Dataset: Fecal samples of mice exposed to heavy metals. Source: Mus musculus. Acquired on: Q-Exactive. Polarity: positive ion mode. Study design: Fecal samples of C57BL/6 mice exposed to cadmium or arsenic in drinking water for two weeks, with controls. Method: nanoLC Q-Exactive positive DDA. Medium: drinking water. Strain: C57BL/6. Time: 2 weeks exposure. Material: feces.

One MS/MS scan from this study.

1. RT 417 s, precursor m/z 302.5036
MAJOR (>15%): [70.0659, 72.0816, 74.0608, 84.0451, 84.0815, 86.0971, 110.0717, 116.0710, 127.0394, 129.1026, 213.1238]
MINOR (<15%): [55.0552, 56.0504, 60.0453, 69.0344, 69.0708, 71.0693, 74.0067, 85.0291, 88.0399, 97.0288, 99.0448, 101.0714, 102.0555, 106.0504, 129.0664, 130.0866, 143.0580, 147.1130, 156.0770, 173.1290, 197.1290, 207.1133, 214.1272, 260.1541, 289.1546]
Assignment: By mass alone: 99.0448 C5H7O2+, 88.0399 C3H6NO2+, 86.0971 C5H12N+, 85.0291 C4H5O2+, 84.0815 C5H10N+, 84.0451 C4H6NO+, 74.0608 C3H8NO+, 72.0816 C4H10N+, 70.0659 C4H8N+, 69.0708 C5H9+, 69.0344 C4H5O+, 60.0453 C2H6NO+, 56.0504 C3H6N+, 55.0552 C4H7+.
